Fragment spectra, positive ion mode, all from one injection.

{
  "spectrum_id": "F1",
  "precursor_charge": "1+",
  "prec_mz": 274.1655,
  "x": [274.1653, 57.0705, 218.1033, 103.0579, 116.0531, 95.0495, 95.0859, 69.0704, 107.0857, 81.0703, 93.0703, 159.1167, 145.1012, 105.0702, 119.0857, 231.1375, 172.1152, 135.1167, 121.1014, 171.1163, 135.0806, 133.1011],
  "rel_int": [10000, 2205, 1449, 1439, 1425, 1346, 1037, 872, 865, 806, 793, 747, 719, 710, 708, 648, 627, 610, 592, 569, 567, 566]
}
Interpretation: Losses from the precursor: C4H8 to 218.1033. Small ions: 107.0857 C8H11+, 95.0859 C7H11+, 95.0495 C6H7O+, 93.0703 C7H9+, 81.0703 C6H9+. RT = 4.6 min

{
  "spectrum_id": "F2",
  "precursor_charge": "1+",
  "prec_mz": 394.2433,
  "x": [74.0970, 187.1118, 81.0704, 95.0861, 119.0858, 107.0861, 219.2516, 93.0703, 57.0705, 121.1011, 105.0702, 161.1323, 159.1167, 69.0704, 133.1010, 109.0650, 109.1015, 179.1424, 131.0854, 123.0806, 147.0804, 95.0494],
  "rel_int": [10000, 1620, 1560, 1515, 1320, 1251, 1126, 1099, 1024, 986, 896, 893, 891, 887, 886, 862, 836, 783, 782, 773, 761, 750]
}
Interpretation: Tentative composition C18H36NO8+. Confidence 0.65. RT = 4.6 min.
Annotated peaks: m/z 57.0705 C4H9+; m/z 69.0704 C5H9+; m/z 74.0970 C4H12N+; m/z 81.0704 C6H9+; m/z 93.0703 C7H9+; m/z 95.0494 C6H7O+; m/z 95.0861 C7H11+; m/z 105.0702 C8H9+; m/z 107.0861 C8H11+; m/z 109.0650 C7H9O+; m/z 109.1015 C8H13+; m/z 119.0858 C9H11+; m/z 123.0806 C8H11O+; m/z 147.0804 C10H11O+; m/z 161.1323 C12H17+; m/z 179.1424 C12H19O+; m/z 187.1118 C13H15O+

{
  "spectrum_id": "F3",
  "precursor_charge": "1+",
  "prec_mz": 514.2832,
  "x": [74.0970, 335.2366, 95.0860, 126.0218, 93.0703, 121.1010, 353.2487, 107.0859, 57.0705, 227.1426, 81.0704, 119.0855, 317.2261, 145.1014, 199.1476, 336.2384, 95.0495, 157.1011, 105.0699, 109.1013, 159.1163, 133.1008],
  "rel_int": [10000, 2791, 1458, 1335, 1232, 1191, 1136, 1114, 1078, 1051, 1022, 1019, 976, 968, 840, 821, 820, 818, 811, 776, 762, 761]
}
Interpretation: Tentative composition C26H44NO7S+. Class: Steroids and steroid derivatives. Confidence 0.90. RT = 4.6 min.
Annotated peaks: m/z 57.0705 C4H9+; m/z 74.0970 C4H12N+; m/z 81.0704 C6H9+; m/z 93.0703 C7H9+; m/z 95.0495 C6H7O+; m/z 95.0860 C7H11+; m/z 105.0699 C8H9+; m/z 107.0859 C8H11+; m/z 109.1013 C8H13+; m/z 119.0855 C9H11+; m/z 126.0218 C2H8NO3S+; m/z 157.1011 C12H13+; m/z 199.1476 C15H19+; m/z 227.1426 C16H19O+; m/z 317.2261 C24H29+; m/z 335.2366 C24H31O+; m/z 353.2487 C24H33O2+

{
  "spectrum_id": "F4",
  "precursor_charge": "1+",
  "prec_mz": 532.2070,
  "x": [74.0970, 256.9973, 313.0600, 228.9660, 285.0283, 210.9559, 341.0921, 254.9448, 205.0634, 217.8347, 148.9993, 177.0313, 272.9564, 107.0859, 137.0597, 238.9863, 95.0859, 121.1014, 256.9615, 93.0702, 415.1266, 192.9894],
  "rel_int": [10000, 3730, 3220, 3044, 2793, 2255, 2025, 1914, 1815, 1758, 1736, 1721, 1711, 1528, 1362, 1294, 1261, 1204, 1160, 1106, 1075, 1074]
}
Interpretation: Small ions: 107.0859 C8H11+, 95.0859 C7H11+, 93.0702 C7H9+. RT = 4.6 min

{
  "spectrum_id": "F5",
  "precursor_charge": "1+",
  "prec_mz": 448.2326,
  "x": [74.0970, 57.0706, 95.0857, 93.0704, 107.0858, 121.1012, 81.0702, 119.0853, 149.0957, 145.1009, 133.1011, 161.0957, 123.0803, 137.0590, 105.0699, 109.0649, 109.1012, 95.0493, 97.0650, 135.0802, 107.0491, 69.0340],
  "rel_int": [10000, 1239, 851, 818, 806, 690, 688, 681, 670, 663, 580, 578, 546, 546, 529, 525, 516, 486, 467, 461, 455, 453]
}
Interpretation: Tentative composition C24H34NO7+. Confidence 0.58. RT = 4.6 min.
Annotated peaks: m/z 57.0706 C4H9+; m/z 69.0340 C4H5O+; m/z 81.0702 C6H9+; m/z 93.0704 C7H9+; m/z 95.0493 C6H7O+; m/z 95.0857 C7H11+; m/z 97.0650 C6H9O+; m/z 105.0699 C8H9+; m/z 107.0491 C7H7O+; m/z 107.0858 C8H11+; m/z 109.0649 C7H9O+; m/z 109.1012 C8H13+; m/z 119.0853 C9H11+; m/z 123.0803 C8H11O+; m/z 135.0802 C9H11O+; m/z 137.0590 C8H9O2+; m/z 149.0957 C10H13O+; m/z 161.0957 C11H13O+

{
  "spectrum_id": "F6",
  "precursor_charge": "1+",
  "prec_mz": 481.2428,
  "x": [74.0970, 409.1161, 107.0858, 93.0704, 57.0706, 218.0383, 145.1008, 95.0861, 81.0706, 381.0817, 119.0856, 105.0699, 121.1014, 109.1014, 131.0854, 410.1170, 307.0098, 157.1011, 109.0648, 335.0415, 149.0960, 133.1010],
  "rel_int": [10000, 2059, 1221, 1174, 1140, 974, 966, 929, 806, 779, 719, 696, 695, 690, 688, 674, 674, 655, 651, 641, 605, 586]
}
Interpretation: Ion formula C25H37O9+; adduct and structure open. Another ion of the same compound would help confirm this. Some main peaks are unassigned, so the spectrum may be mixed. RT = 4.6 min

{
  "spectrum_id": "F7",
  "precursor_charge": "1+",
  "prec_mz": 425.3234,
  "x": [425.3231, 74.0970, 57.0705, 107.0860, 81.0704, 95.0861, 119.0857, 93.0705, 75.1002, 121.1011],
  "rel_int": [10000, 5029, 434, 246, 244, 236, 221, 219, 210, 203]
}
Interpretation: Small ions: 74.0970 C4H12N+. RT = 4.6 min

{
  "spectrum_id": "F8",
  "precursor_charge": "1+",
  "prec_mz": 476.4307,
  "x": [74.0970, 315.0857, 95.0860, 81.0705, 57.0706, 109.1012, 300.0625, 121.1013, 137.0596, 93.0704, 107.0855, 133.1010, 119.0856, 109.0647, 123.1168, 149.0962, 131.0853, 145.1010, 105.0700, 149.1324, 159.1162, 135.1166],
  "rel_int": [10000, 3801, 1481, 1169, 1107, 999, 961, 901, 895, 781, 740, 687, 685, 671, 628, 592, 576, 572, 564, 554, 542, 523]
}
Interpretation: Small ions: 149.1324 C11H17+, 149.0962 C10H13O+, 119.0856 C9H11+, 109.1012 C8H13+, 109.0647 C7H9O+, 107.0855 C8H11+, 105.0700 C8H9+, 95.0860 C7H11+, 74.0970 C4H12N+. RT = 4.7 min

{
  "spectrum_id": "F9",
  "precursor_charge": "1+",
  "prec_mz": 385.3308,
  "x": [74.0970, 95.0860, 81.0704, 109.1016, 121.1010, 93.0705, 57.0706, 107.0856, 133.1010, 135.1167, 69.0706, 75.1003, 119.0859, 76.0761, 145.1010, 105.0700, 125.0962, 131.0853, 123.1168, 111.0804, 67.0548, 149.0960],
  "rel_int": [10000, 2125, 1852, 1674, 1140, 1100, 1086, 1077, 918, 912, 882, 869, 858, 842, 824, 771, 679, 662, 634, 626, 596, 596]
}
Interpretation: Tentative composition C23H45O4+. The call may need more than this one scan. Confidence 0.65. RT = 4.7 min.
Annotated peaks: m/z 57.0706 C4H9+; m/z 67.0548 C5H7+; m/z 69.0706 C5H9+; m/z 81.0704 C6H9+; m/z 93.0705 C7H9+; m/z 95.0860 C7H11+; m/z 105.0700 C8H9+; m/z 107.0856 C8H11+; m/z 109.1016 C8H13+; m/z 111.0804 C7H11O+; m/z 119.0859 C9H11+; m/z 125.0962 C8H13O+; m/z 149.0960 C10H13O+

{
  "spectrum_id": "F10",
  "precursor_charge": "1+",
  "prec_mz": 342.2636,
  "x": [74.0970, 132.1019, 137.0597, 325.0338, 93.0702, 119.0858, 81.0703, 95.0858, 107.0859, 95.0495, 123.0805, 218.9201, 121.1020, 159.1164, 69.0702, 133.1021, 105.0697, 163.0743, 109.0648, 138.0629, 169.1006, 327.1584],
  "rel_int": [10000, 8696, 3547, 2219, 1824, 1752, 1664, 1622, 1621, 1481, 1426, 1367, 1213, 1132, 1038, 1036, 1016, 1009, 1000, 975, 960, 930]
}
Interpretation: Tentative composition C19H36NO4+. Confidence 0.79. RT = 4.7 min.
Annotated peaks: m/z 69.0702 C5H9+; m/z 81.0703 C6H9+; m/z 93.0702 C7H9+; m/z 95.0495 C6H7O+; m/z 95.0858 C7H11+; m/z 105.0697 C8H9+; m/z 107.0859 C8H11+; m/z 109.0648 C7H9O+; m/z 119.0858 C9H11+; m/z 123.0805 C8H11O+; m/z 137.0597 C8H9O2+; m/z 169.1006 C13H13+

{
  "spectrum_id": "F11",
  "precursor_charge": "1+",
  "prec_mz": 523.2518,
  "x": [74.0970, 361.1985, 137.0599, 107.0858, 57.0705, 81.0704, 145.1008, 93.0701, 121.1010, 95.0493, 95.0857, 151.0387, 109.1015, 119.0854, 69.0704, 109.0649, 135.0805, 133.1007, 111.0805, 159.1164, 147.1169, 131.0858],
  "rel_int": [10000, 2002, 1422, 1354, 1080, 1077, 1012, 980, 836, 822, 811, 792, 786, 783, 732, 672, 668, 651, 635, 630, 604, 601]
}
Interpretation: Losses from the precursor: C6H10O5 to 361.1985. Small ions: 151.0387 C8H7O3+, 137.0599 C8H9O2+, 135.0805 C9H11O+, 119.0854 C9H11+, 111.0805 C7H11O+, 109.1015 C8H13+, 109.0649 C7H9O+, 107.0858 C8H11+, 95.0857 C7H11+, 95.0493 C6H7O+, 93.0701 C7H9+, 81.0704 C6H9+, 69.0704 C5H9+. RT = 4.7 min

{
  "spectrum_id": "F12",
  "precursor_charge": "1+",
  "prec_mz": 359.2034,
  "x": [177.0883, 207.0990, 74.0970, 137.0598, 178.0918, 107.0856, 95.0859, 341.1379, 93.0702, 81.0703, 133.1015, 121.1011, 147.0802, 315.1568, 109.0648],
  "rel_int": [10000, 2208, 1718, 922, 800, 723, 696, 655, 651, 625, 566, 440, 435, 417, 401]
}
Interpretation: Tentative composition C14H27N6O5+. Another ion of the same compound would help confirm this. Confidence 0.69. RT = 4.7 min.
Annotated peaks: m/z 74.0970 C4H12N+; m/z 81.0703 C6H9+; m/z 93.0702 C7H9+; m/z 95.0859 C7H11+; m/z 107.0856 C8H11+; m/z 109.0648 C7H9O+; m/z 137.0598 C8H9O2+; m/z 147.0802 C10H11O+; m/z 177.0883 C7H9N6+

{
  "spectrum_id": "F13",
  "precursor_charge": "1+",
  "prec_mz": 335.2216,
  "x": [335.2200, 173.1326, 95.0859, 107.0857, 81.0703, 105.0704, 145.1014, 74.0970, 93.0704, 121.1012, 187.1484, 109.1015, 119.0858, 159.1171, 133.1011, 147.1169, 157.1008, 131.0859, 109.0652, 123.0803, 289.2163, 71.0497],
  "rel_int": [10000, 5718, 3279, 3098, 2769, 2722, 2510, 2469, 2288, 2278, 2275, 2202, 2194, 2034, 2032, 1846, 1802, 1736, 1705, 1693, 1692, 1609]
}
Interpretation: C20H31O4+; most likely C20H30O4 as [M+H]+. No structure assigned. Confidence 0.84. RT = 4.7 min.
Structure candidates for C20H30O4 [M+H]+, most likely first: 6% 9,13-Epidioxy-8(14)-abieten-18-oic acid, CC(C)C12C=C3CCC4C(C)(C(=O)O)CCCC4(C)C3(CC1)OO2; 6% C=CC1(C)CC(O)C2(CCC3C(C)(C(=O)O)CCCC3(C)C2=O)C1; 3% C=CC(=C)C(CC1C(=C)CCC2C(C)(C(=O)O)CCCC12C)OO; 85% something else
Annotated peaks: m/z 71.0497 C4H7O+; m/z 81.0703 C6H9+; m/z 93.0704 C7H9+; m/z 95.0859 C7H11+; m/z 105.0704 C8H9+; m/z 107.0857 C8H11+; m/z 109.0652 C7H9O+; m/z 109.1015 C8H13+; m/z 119.0858 C9H11+; m/z 123.0803 C8H11O+; m/z 157.1008 C12H13+; m/z 173.1326 C13H17+; m/z 187.1484 C14H19+; m/z 289.2163 C19H29O2+ (CH2O2 lost); m/z 335.2200 precursor

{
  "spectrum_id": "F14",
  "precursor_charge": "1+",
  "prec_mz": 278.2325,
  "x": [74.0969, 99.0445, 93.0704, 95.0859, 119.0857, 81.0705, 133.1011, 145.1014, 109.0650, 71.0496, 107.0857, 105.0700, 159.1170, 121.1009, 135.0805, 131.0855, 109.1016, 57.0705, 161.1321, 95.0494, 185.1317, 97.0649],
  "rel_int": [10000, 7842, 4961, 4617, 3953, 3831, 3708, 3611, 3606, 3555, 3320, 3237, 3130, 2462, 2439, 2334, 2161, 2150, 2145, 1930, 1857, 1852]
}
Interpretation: Tentative composition C14H32NO4+. This scan alone may not settle the call. Confidence 0.83. RT = 4.7 min.
Structure candidates for C14H28O4 [M+NH4]+, most likely first: 8% undecyl 2,3-dihydroxypropanoate, CCCCCCCCCCCOC(=O)C(O)CO; 3% dodecyl 2,2-dihydroxyacetate, CCCCCCCCCCCCOC(=O)C(O)O; 89% something else
Annotated peaks: m/z 57.0705 C4H9+; m/z 71.0496 C4H7O+; m/z 74.0969 C4H12N+; m/z 81.0705 C6H9+; m/z 93.0704 C7H9+; m/z 95.0494 C6H7O+; m/z 95.0859 C7H11+; m/z 97.0649 C6H9O+; m/z 99.0445 C5H7O2+; m/z 105.0700 C8H9+; m/z 107.0857 C8H11+; m/z 109.0650 C7H9O+; m/z 109.1016 C8H13+; m/z 119.0857 C9H11+; m/z 135.0805 C9H11O+; m/z 161.1321 C12H17+

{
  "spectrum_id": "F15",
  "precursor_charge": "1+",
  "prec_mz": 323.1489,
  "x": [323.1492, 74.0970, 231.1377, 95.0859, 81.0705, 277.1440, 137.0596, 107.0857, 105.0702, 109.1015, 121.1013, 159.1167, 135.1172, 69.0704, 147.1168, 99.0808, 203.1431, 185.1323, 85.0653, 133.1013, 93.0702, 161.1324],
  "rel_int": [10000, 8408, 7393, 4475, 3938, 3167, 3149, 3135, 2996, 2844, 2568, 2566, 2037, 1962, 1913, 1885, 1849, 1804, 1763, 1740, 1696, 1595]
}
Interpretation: Losses from the precursor: CH2O2 to 277.1440. Small ions: 161.1324 C12H17+, 109.1015 C8H13+, 107.0857 C8H11+, 105.0702 C8H9+, 99.0808 C6H11O+, 95.0859 C7H11+, 93.0702 C7H9+, 85.0653 C5H9O+, 69.0704 C5H9+. RT = 4.8 min

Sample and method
Source given for the study: environmental samples
Instrument: Q Exactive HF
Preparation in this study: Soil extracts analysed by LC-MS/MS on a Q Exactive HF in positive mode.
Material: forest soil
Method: positive mode LC-MS/MS, Q Exactive HF
Setting: forest
Dataset: Tuebingen Forest Soil Meta-Metabolome
Repository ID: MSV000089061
